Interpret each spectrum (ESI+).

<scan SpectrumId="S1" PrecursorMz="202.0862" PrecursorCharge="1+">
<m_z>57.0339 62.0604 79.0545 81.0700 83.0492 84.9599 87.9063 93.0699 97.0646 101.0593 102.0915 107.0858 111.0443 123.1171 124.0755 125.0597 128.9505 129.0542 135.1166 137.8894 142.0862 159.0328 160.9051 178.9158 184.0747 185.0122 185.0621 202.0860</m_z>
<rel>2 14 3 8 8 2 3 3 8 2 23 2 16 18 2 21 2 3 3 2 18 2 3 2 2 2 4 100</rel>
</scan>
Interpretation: Ion formula probably C12H12NO2+. Another ion of the same compound would help confirm this. Retention 55 s.

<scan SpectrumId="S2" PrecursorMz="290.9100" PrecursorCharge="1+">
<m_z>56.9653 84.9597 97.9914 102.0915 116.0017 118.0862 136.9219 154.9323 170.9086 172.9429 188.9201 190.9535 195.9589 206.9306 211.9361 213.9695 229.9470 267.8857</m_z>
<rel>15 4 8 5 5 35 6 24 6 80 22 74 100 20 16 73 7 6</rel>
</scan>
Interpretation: Likely inorganic or metal-containing ion. Confidence 0.65. Retention 35 s.

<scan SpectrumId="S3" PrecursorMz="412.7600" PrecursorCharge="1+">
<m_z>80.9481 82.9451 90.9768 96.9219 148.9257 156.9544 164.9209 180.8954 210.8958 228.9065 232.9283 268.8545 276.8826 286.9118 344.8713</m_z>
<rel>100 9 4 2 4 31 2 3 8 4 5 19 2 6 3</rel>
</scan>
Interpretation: Likely inorganic or metal-containing ion. Confidence 0.65. Retention 17 s.

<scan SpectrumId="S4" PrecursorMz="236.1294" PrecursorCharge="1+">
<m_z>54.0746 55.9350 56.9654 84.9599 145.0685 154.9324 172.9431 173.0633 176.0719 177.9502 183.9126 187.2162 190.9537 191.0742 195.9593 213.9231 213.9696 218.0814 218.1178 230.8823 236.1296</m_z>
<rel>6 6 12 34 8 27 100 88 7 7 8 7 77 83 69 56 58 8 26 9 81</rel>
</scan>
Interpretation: Ion formula probably C13H18NO3+. This scan alone may not settle the call. Much of the strong signal is not assigned to this ion. Retention 42 s.

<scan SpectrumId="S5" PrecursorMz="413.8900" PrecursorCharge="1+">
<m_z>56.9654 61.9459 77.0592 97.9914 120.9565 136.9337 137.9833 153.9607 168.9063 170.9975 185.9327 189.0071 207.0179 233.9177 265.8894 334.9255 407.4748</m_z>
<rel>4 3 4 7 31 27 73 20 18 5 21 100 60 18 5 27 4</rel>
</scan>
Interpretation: Likely inorganic or metal-containing ion. Confidence 0.65. Retention 30 s.

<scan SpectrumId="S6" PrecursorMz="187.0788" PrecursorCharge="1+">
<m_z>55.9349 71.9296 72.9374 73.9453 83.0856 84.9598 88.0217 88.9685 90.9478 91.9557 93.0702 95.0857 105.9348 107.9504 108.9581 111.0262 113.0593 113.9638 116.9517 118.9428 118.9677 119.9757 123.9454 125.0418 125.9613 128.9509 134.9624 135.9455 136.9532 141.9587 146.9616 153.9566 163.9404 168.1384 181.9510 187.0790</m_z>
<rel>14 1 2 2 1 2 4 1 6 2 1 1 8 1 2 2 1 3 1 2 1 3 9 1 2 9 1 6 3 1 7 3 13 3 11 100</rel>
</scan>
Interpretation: Likely iron adduct ion: FeC8H19O+. Confidence 0.86. Retention 49 s.

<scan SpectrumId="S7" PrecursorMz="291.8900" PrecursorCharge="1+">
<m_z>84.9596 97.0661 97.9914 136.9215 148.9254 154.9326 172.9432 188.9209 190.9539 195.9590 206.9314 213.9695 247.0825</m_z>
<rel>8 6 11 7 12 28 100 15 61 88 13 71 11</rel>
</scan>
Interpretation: Likely inorganic or metal-containing ion. Confidence 0.80. Retention 47 s.

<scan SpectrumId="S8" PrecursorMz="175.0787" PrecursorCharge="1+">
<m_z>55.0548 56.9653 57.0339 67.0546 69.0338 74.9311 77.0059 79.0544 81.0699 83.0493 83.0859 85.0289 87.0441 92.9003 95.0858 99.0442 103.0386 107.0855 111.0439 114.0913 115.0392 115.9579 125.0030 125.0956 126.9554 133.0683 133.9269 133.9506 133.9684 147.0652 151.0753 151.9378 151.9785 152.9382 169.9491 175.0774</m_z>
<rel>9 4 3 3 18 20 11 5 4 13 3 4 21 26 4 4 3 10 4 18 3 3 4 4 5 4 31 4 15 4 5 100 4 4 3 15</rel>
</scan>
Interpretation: Fragments with one fitting formula: 87.0441 C4H7O2+, 83.0493 C5H7O+, 69.0338 C4H5O+, 55.0548 C4H7+. Formula: undetermined. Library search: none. Retention 58 s.

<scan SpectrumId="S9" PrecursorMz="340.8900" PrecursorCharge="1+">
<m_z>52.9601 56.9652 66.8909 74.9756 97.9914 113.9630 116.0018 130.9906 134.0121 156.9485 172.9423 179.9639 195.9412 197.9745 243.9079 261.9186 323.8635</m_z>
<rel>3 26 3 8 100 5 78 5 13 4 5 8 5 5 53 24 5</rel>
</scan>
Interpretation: Likely inorganic or metal-containing ion. Confidence 0.80. Retention 46 s.

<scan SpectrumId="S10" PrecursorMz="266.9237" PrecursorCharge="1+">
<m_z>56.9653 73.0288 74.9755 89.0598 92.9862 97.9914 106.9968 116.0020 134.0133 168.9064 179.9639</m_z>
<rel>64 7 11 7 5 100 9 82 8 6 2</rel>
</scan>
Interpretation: Formula: undetermined. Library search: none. Retention 27 s.

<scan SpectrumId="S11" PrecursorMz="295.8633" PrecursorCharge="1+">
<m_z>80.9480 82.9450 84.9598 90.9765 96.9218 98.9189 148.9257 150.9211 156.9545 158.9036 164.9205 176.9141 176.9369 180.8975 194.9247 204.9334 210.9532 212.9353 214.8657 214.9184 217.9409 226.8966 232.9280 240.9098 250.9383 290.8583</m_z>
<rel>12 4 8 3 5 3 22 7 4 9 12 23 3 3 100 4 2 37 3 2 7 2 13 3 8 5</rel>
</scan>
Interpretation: Likely inorganic or metal-containing ion. Confidence 0.65. Retention 17 s.

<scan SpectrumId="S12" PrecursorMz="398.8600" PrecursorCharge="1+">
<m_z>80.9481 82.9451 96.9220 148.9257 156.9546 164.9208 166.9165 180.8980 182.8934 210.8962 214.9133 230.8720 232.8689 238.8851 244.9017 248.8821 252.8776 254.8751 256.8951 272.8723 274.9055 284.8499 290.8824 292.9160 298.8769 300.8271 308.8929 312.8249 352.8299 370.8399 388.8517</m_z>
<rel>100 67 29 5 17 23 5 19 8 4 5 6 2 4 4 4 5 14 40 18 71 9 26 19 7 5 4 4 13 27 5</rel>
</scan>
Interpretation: Likely inorganic or metal-containing ion. Confidence 0.65. Retention 15 s.

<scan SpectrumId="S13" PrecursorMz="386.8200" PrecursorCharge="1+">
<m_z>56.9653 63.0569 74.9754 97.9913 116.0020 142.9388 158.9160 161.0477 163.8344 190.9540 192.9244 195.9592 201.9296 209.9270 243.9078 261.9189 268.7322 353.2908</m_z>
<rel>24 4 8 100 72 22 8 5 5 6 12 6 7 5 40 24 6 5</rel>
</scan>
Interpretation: Likely inorganic or metal-containing ion. Confidence 0.65. Retention 25 s.

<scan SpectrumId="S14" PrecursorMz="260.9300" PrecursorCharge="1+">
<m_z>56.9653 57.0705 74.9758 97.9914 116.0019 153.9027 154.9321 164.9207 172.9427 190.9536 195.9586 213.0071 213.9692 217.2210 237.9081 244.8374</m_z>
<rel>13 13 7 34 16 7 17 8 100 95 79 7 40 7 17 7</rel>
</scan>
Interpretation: Likely inorganic or metal-containing ion. Confidence 0.65. Retention 29 s.

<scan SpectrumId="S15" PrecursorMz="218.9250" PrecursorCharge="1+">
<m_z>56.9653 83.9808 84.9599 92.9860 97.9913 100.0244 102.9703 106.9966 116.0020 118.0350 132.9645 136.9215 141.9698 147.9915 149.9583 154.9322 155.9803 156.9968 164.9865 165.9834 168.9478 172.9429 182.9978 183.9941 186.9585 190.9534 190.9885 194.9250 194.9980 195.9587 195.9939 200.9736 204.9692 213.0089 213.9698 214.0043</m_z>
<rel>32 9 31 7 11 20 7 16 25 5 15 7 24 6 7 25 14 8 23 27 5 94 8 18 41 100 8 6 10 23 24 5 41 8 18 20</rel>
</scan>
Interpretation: Likely inorganic or metal-containing ion. Confidence 0.65. Retention 19 s.

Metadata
Source given for the study: environmental samples
MS platform: Q Exactive
Preparation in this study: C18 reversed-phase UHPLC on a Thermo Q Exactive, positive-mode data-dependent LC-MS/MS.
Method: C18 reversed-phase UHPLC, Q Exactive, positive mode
Title: EMP 500 Metabolomics
MassIVE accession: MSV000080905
